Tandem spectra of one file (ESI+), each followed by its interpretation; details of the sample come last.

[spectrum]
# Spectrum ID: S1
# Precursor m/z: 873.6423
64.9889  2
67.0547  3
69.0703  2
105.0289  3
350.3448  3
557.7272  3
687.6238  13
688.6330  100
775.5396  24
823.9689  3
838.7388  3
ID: The ion is C48H91NO10P+. The selected precursor is its M+1 isotope peak.

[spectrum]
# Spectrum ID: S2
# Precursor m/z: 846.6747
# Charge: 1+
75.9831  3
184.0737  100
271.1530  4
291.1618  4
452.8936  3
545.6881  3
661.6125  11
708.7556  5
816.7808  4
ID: Ion formula probably C49H94NNaO6P+. This ion alone may not settle the call.

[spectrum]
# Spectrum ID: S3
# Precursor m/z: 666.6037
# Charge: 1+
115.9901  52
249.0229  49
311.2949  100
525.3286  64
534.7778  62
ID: Ion formula probably C41H80NO5+.

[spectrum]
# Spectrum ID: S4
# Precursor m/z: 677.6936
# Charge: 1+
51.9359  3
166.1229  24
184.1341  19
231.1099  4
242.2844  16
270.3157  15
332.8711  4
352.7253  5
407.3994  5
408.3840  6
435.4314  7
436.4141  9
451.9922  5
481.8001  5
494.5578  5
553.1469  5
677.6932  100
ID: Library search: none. Candidate ion formulas, none certain: C44H89N2O2+ (62% of fragment height). The first would be C44H88N2O2 as [M+H]+. If C44H89N2O2+: main product ions: 436.4141 C28H54NO2+, 435.4314 C28H55N2O+, 408.3840 C26H50NO2+, 407.3994 C26H51N2O+, 270.3157 C18H40N+, 242.2844 C16H36N+, 184.1341 C10H18NO2+, 166.1229 C10H16NO+.

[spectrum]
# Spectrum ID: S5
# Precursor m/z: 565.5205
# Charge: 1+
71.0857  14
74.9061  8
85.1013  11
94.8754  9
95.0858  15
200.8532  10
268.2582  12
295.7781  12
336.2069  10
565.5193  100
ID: Ion formula probably C36H69O4+.

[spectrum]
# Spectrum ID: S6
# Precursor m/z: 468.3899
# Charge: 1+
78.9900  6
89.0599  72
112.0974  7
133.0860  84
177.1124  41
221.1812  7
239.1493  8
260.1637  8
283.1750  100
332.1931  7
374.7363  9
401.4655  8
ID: Ion C24H54NO7+, likely [M+NH4]+ of C24H50O7; structure open.
Candidates for C24H50O7 [M+NH4]+, with the chance of each: Hexaethylene glycol monododecyl ether, CCCCCCCCCCCCOCCOCCOCCOCCOCCOCCO 0.38; CCCCCCCCCCC(C)OCCOCCOCCOCCOCCOCCO (in silico) 0.05; something else 0.57
Peak formulas, by exact mass: 239.1493 = C10H23O6+; 283.1750 = C12H27O7+

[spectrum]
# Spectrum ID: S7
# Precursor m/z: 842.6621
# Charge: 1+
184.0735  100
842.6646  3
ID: Ion C48H93NO8P+, likely [M+H]+ of C48H92NO8P; structure open. Likely class: Glycerophospholipids.
Peak formulas, by exact mass: 184.0735 = C5H15NO4P+; 842.6646 = C48H93NO8P+ precursor

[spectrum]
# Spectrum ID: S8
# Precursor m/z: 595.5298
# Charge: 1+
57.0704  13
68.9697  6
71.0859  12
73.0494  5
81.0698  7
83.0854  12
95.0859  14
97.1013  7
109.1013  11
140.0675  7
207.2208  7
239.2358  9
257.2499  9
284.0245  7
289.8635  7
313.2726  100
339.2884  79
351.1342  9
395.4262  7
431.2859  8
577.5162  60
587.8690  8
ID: Ion formula probably C37H71O5+.
Peak formulas, by exact mass: 57.0704 = C4H9+; 71.0859 = C5H11+; 81.0698 = C6H9+; 83.0854 = C6H11+; 95.0859 = C7H11+; 97.1013 = C7H13+; 109.1013 = C8H13+; 313.2726 = C19H37O3+; 339.2884 = C21H39O3+; 395.4262 = C27H55O+

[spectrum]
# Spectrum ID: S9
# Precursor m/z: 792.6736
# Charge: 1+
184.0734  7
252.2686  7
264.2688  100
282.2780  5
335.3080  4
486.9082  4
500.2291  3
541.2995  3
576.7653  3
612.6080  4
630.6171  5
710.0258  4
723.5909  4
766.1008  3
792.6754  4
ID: Probably HexCer 42:2;O2, C48H91NO8, as [M+H-H2O]+.
Peak formulas, by exact mass: 252.2686 = C17H34N+; 264.2688 = C18H34N+; 282.2780 = C18H36NO+; 612.6080 = C42H78NO+; 630.6171 = C42H80NO2+; 792.6754 = C48H90NO7+ precursor

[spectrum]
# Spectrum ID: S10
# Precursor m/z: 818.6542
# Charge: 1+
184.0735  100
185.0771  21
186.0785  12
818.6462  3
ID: Lipid PC 38:1 (C46H90NO8P, [M+H]+); chains and positions are not fixed. The selected precursor is its M+2 isotope peak.

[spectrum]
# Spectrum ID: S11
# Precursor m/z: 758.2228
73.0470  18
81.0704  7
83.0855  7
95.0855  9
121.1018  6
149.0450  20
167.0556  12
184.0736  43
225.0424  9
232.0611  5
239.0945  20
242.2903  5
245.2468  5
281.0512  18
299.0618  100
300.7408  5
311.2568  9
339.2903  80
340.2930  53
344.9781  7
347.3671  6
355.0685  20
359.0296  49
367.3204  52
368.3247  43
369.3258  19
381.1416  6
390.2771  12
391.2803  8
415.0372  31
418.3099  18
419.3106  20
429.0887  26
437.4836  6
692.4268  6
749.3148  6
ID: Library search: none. No formula scored well. Low-mass fragments fit 121.1018 C9H13+, 95.0855 C7H11+, 83.0855 C6H11+, 81.0704 C6H9+.

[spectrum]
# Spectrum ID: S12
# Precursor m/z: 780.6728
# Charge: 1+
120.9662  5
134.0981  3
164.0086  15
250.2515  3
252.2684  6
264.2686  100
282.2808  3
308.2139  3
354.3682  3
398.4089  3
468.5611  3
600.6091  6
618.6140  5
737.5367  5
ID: Tentatively the lipid HexCer 41:1;O2 (C47H91NO8, [M+H-H2O]+). This ion alone may not settle the call.
Peak formulas, by exact mass: 252.2684 = C17H34N+; 264.2686 = C18H34N+; 600.6091 = C41H78NO+

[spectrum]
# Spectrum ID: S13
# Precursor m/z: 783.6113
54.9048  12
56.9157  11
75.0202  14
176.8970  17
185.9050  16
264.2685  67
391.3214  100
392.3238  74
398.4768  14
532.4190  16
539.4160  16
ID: The ion is C45H85NO7P+. The selected precursor is its M+1 isotope peak.

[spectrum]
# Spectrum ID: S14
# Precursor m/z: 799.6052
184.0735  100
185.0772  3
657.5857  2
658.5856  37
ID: Ion formula probably C45H85NO8P+. Likely class: Glycerophospholipids. The selected precursor is its M+1 isotope peak.

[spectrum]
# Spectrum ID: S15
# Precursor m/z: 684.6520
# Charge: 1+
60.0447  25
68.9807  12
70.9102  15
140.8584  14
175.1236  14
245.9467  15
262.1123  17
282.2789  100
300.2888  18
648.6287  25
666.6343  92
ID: Ion formula probably C42H86NO5+. This ion alone may not settle the call.

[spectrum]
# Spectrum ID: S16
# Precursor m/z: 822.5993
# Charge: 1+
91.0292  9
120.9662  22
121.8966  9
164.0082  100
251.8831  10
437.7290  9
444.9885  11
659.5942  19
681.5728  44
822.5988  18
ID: Probably PE 40:2, C45H86NO8P, as [M+Na]+.
Peak formulas, by exact mass: 164.0082 = C2H8NNaO4P+; 659.5942 = C41H80NaO4+; 822.5988 = C45H86NNaO8P+ precursor

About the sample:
Species: Homo sapiens
Mass spectrometer: Thermo Q Exactive Orbitrap
Strain: 22Rv1
Extract: butanol-methanol 1:1
Material: prostate cancer cells
Genotype: wild type control
Run details: chromatography: Reversed phase; Acquity CSH C18 (100 x 2.1mm, 1.7um); condition: 22rv1_CTL
Study: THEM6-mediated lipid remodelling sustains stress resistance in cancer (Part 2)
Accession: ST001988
